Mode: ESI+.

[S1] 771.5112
strong (>30%): 195.001
medium (5-30%): 95.089 140.070 165.163 176.991 181.951 196.007 230.029 265.247 266.300 283.016 318.018 361.279 371.000 406.335 413.971 417.213 421.252 465.228 535.794 577.525 [C37H69O4+ (C3H8NaO6P lost)] 578.515 579.531 599.485 600.488 625.428 690.932 771.514 [C40H77NaO10P+ precursor]
Interpretation: Tentative composition C40H77NaO10P+. RT = 759 s

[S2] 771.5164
strong (>30%): 195.003
medium (5-30%): 109.110 117.091 [C6H13O2+] 125.129 158.964 176.985 234.022 250.108 265.260 281.904 298.999 301.183 [C19H25O3+] 321.013 326.216 330.250 387.044 442.122 465.301 489.283 [C21H46O10P+] 515.361 525.387 [C27H58O7P+] 535.159 565.362 [C30H55NaO6P+] 569.296 578.510 579.549 [C39H72NaO+ (CH5O9P lost)] 658.407 771.515 [C40H77NaO10P+ precursor]
Interpretation: Tentative composition C40H77NaO10P+. RT = 785 s

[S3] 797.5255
strong (>30%): 195.002 [C3H9NaO6P+] 198.977 [C5H5NaO5P+]
medium (5-30%): 93.070 [C7H9+] 109.102 [C8H13+] 121.100 135.117 [C10H15+] 158.963 181.161 [C12H21O+] 194.766 196.013 199.985 216.985 235.149 259.285 291.234 [C19H31O2+] 329.235 497.092 497.318 515.284 550.320 603.530 607.968 625.525 733.740 793.491 794.501 795.503 797.522 [C42H79NaO10P+ precursor]
Interpretation: Tentative composition C42H79NaO10P+. RT = 637 s

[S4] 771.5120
strong (>30%): 195.003
medium (5-30%): 176.992 [C3H7NaO5P+] 577.510 578.510 599.498 771.514 [C40H77NaO10P+ precursor]
weak (<5%): 90.980 115.039 139.154 194.951 196.006 197.008 235.023 239.233 242.988 265.260 266.251 284.821 291.156 331.087 339.283 356.931 406.354 445.223 513.259 514.417 577.571 579.520
Interpretation: C40H77NaO10P+; most likely C40H77O10P as [M+Na]+. No structure assigned. Likely class: Glycerophospholipids. Confidence 0.84. RT = 632 s

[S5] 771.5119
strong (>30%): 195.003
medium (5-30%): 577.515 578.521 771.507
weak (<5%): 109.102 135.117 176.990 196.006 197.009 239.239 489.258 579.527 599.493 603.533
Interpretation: C40H77NaO10P+; most likely C40H77O10P as [M+Na]+. No structure assigned. Likely class: Glycerophospholipids. Confidence 0.87. RT = 598 s

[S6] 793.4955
strong (>30%): 195.005 198.975 793.498 [C42H75NaO10P+ precursor]
medium (5-30%): 137.136 176.993 216.985 [C5H7NaO6P+] 265.248 [C16H34NaO+] 301.209 327.223 489.251 603.534
weak (<5%): 97.104 121.100 177.165 [C13H21+] 179.176 196.869 199.973 268.116 287.107 313.990 380.122 402.772 427.158 428.906 490.265 511.255 704.330 719.455 [C39H69NaO8P+ (C3H6O2 lost)]
Interpretation: Tentative composition C42H75NaO10P+. RT = 841 s

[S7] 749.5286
strong (>30%): 577.516 578.521
medium (5-30%): 109.102 [C8H13+] 239.236 [C16H31O+] 247.238 265.250 [C18H33O+] 313.270 [C19H37O3+] 579.525
weak (<5%): 81.075 95.082 99.115 111.118 121.101 [C9H13+] 123.115 [C9H15+] 125.133 151.105 164.160 166.170 173.105 195.007 195.996 235.239 240.886 314.278 339.289 340.294 577.597 578.295
Interpretation: Tentative composition C40H78O10P+. RT = 563 s

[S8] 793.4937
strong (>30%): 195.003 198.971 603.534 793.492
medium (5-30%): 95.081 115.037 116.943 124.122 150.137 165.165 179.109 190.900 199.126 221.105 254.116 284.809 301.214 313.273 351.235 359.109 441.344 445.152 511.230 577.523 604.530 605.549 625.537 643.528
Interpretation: Fragments with one fitting formula: 165.165 C12H21+. No formula scored well. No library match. RT = 589 s

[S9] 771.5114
strong (>30%): 195.003 [C3H9NaO6P+]
medium (5-30%): 196.004 577.517 578.528 599.498 603.528 771.515 [C40H77NaO10P+ precursor]
weak (<5%): 95.087 109.100 176.997 197.005 239.230 265.252 533.282 579.513 600.509
Interpretation: C40H77NaO10P+; most likely C40H77O10P as [M+Na]+. No structure assigned. Confidence 0.86. RT = 566 s

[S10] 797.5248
strong (>30%): 195.003
medium (5-30%): 196.004 198.975 [C5H5NaO5P+] 199.974 216.986 [C5H7NaO6P+] 247.189 [C13H27O4+] 275.116 284.814 357.205 603.531 604.538 625.509 625.539 626.521 793.471 794.504 795.498 797.522 [C42H79NaO10P+ precursor]
weak (<5%): 99.117 [C7H15+] 151.147 219.977 239.115 255.105 262.833 375.346 [C22H47O4+] 461.047 551.503 555.970
Interpretation: Tentative composition C42H79NaO10P+. RT = 560 s

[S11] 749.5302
strong (>30%): 577.518 578.520
medium (5-30%): 93.074 95.089 98.989 109.101 [C8H13+] 111.119 121.099 135.115 [C10H15+] 135.141 137.133 [C10H17+] 149.131 [C11H17+] 163.152 211.135 [C12H19O3+] 221.231 239.238 [C16H31O+] 265.254 [C18H33O+] 265.314 313.271 [C19H37O3+] 339.282 353.320 [C26H41+] 579.408 579.526 580.526
weak (<5%): 97.097 257.253 327.225 522.110
Interpretation: C40H78O10P+; most likely C40H77O10P as [M+H]+. No structure assigned. Confidence 0.96. RT = 595 s

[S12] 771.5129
strong (>30%): 195.003
medium (5-30%): 48.054 88.882 99.128 109.101 [C8H13+] 115.037 135.120 151.147 176.990 189.096 198.019 208.955 214.150 226.954 [C2H5NaO9P+] 227.026 239.228 343.238 370.820 371.195 436.912 441.240 [C21H39NaO6P+] 489.271 499.155 515.284 577.518 578.520 685.628 771.517 [C40H77NaO10P+ precursor]
Interpretation: C40H77NaO10P+; most likely C40H77O10P as [M+Na]+. No structure assigned. Confidence 0.72. RT = 679 s

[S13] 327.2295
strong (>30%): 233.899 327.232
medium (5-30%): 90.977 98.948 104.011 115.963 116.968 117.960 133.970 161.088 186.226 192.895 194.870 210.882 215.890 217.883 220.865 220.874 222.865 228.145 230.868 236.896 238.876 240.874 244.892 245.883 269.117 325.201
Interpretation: No formula scored well. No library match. RT = 797 s

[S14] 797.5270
strong (>30%): 195.003 [C3H9NaO6P+]
medium (5-30%): 176.995 190.897 196.008 198.974 265.253 603.539 604.532 625.513 794.493 797.528 [C42H79NaO10P+ precursor]
weak (<5%): 95.086 96.115 97.103 109.103 139.043 143.147 247.257 285.809 339.286 381.336 436.342 441.241 577.503 577.542 626.512 793.472 793.521
Interpretation: Tentative composition C42H79NaO10P+. RT = 591 s

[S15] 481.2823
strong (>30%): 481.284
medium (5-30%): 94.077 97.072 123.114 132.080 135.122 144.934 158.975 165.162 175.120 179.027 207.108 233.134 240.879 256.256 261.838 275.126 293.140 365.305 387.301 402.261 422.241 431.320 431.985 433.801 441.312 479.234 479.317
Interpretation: Composition C28H43NaO3P+; not identified further. This ion alone may not settle the call. RT = 573 s

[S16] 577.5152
strong (>30%): 577.515 [C37H69O4+ precursor]
medium (5-30%): 80.960 81.069 [C6H9+] 83.084 [C6H11+] 89.058 93.073 95.084 [C7H11+] 97.101 [C7H13+] 101.056 109.100 [C8H13+] 113.096 [C7H13O+] 121.100 [C9H13+] 125.129 135.116 [C10H15+] 137.133 [C10H17+] 149.133 [C11H17+] 161.130 165.165 [C12H21+] 170.056 191.175 214.086 236.082 240.242 265.250 [C18H33O+] 339.271 363.923 423.099 518.419
Interpretation: Tentative composition C37H69O4+. A better scan would help confirm this. Confidence 0.84. RT = 575 s

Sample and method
Source given for the study: environmental samples
Instrument: maXis
Preparation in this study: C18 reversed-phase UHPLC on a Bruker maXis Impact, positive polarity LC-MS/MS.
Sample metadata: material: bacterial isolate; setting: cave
Study: Cave Bacteria Metabolic Profiling
MassIVE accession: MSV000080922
